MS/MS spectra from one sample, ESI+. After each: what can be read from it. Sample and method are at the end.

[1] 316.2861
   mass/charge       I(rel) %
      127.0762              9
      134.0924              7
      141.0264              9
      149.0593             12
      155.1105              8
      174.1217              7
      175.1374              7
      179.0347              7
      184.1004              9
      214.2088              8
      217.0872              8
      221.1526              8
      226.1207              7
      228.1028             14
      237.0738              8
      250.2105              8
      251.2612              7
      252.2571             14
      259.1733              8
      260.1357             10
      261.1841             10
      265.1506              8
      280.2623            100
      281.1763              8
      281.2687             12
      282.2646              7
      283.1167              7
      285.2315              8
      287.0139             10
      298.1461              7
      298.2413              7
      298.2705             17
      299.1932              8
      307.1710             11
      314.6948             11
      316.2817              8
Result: Best ion formula, uncertain: C18H38NO3+. This scan alone may not settle the call. Retention time: 285 s.

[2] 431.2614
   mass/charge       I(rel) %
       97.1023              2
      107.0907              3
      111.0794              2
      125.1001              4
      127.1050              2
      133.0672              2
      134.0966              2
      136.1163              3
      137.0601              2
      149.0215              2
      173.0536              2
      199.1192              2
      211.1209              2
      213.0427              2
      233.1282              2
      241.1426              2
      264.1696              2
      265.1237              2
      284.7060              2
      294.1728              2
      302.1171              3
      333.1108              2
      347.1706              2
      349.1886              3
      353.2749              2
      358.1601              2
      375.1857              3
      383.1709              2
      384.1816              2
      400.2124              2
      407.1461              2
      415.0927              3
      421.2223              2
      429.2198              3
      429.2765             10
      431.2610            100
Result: Ion formula C20H40NaO8+; adduct and structure open. This ion alone may not settle the call. Retention time: 283 s.

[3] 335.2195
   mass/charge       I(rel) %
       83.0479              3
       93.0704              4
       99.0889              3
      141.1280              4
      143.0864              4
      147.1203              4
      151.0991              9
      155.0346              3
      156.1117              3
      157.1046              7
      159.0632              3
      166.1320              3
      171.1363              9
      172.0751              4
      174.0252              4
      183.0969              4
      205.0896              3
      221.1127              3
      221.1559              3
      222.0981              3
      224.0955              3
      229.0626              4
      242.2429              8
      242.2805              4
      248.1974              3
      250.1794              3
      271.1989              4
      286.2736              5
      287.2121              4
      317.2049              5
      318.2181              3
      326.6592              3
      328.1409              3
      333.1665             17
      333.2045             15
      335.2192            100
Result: Best ion formula, uncertain: C18H32NaO4+. This scan alone may not settle the call. Retention time: 280 s.

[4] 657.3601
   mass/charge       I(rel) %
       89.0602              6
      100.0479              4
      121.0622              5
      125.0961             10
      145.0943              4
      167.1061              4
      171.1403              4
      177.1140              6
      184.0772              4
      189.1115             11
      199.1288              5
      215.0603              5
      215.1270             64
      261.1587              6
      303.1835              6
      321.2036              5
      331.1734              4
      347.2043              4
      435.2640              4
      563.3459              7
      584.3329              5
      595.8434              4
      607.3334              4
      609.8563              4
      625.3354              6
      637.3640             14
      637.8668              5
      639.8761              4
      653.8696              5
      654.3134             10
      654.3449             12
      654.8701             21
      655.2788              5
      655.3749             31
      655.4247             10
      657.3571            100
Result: Low-mass fragments fit 125.0961 C8H13O+, 89.0602 C4H9O2+. No confident formula. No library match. Retention time: 277 s.

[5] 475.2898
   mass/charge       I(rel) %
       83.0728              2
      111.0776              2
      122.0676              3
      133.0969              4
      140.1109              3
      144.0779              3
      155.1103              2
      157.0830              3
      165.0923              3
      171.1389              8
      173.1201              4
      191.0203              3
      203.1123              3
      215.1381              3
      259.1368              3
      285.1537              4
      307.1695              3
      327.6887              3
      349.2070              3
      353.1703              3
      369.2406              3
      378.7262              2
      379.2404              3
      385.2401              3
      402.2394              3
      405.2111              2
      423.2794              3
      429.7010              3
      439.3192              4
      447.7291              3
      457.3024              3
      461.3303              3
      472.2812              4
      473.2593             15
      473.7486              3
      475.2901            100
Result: Low-mass fragments fit 171.1389 C10H19O2+, 133.0969 C5H13N2O2+. No confident formula. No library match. Retention time: 285 s.

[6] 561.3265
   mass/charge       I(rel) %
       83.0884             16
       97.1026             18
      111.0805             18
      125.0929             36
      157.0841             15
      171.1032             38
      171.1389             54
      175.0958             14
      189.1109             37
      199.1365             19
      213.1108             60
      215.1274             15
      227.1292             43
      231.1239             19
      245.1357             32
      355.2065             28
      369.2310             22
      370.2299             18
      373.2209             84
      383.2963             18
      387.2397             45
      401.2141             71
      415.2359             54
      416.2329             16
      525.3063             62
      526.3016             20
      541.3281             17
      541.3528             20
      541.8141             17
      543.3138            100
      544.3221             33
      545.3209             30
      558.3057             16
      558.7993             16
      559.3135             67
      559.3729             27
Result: Ion formula C28H49O11+; adduct and structure open. This scan alone may not settle the call. Retention time: 287 s.

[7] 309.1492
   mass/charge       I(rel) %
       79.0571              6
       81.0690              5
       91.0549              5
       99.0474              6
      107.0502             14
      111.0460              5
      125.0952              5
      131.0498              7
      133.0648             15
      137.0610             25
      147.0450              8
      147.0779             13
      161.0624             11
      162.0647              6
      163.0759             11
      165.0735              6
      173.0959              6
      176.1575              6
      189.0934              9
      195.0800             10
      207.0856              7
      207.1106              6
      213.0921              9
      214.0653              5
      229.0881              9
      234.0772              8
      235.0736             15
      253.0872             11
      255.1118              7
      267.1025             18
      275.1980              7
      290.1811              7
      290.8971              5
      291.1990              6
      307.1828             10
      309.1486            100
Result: Ion formula C20H21O3+; adduct and structure open. This scan alone may not settle the call. Retention time: 276 s.

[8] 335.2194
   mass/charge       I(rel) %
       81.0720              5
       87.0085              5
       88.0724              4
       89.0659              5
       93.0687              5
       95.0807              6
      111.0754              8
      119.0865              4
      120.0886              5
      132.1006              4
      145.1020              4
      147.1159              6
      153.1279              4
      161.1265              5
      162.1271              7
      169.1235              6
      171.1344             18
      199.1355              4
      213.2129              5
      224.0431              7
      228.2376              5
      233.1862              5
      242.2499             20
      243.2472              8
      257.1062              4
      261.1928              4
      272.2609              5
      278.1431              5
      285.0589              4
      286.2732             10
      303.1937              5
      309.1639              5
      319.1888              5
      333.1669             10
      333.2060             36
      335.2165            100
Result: Mass differences fit CH4O to 303.1937. Low-mass fragments fit 153.1279 C10H17O+, 87.0085 C3H3O3+. No confident formula. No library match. Retention time: 280 s.

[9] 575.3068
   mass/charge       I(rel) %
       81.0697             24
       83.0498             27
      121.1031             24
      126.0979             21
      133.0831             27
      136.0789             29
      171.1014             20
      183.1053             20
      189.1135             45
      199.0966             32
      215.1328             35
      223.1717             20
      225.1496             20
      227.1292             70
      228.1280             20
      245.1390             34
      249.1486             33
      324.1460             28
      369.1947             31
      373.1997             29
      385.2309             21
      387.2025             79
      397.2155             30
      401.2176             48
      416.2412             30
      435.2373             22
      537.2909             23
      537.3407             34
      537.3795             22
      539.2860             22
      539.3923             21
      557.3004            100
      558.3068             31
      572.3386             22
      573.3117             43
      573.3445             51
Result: Best ion formula, uncertain: C28H47O12+. This scan alone may not settle the call. Retention time: 284 s.

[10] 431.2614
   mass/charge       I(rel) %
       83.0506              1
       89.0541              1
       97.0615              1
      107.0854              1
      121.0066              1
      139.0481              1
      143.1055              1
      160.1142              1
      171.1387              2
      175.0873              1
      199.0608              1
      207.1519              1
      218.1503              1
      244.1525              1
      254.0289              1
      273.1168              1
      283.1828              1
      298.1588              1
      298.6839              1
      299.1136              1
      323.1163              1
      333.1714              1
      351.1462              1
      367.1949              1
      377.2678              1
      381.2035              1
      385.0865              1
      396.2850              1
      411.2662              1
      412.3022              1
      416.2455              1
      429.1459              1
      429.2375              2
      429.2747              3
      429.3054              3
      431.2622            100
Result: Ion formula C20H40NaO8+; adduct and structure open. This ion alone may not settle the call. Retention time: 284 s.

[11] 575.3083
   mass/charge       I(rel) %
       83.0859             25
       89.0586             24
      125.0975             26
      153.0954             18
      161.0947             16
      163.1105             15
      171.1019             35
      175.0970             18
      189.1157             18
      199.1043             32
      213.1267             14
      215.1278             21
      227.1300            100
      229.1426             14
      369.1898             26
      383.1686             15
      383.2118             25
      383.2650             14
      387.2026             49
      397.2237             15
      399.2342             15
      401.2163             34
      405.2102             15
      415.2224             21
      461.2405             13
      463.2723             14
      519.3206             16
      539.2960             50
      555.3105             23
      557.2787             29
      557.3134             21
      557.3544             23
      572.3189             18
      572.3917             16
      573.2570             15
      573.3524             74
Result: Best ion formula, uncertain: C28H47O12+. This scan alone may not settle the call. Retention time: 283 s.

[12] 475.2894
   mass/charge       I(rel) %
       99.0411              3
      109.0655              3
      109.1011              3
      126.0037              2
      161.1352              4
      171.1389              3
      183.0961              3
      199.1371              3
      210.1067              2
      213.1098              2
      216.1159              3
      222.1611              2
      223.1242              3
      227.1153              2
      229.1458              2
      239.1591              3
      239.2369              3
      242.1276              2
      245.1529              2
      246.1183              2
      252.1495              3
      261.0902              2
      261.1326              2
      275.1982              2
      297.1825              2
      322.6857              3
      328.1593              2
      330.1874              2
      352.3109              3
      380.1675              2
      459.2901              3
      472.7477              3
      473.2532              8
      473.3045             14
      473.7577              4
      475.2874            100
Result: Low-mass fragments fit 171.1389 C10H19O2+, 109.1011 C8H13+, 109.0655 C7H9O+. No confident formula. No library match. Retention time: 286 s.

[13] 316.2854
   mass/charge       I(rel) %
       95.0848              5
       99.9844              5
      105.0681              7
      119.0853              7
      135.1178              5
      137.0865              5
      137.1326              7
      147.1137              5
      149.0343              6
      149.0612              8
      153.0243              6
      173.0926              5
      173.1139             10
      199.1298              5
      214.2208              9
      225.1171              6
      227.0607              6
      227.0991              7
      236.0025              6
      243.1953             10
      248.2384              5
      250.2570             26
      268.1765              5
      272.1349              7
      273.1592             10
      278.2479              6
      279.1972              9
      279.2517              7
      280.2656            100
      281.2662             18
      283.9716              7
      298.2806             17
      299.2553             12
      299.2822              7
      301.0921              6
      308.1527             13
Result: Best ion formula, uncertain: C18H38NO3+. Retention time: 286 s.

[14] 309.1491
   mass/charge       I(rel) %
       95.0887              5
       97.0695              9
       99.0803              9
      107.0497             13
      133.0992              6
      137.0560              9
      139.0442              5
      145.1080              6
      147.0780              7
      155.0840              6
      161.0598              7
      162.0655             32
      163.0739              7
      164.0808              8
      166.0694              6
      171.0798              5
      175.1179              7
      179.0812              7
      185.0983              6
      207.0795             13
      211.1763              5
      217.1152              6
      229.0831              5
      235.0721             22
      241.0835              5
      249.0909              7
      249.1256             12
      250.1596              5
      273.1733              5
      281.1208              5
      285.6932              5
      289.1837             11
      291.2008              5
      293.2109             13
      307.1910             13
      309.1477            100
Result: Ion formula C20H21O3+; adduct and structure open. This scan alone may not settle the call. Retention time: 278 s.

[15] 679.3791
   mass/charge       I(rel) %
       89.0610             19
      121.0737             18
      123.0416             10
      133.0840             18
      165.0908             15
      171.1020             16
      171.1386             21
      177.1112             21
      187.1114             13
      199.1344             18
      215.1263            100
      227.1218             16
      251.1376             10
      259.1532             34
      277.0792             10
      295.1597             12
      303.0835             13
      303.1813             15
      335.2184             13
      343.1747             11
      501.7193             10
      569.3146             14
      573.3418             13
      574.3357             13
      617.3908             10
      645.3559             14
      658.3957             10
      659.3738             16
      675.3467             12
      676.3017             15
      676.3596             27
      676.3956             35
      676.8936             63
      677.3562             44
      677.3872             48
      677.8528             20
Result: Mass differences fit HF to 659.3738. Low-mass fragments fit 171.1386 C10H19O2+, 171.1020 C9H15O3+. No confident formula. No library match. Retention time: 278 s.

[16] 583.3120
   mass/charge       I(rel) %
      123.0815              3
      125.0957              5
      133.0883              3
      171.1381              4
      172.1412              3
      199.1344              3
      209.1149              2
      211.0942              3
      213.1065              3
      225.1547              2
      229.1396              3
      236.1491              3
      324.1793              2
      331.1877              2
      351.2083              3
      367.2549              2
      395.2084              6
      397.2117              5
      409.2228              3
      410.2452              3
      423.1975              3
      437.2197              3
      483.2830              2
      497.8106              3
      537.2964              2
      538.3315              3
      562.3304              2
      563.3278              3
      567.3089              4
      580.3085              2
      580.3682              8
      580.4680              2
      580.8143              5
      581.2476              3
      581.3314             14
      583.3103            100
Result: Best ion formula, uncertain: C28H48NaO11+. This ion alone may not settle the call. Retention time: 287 s.
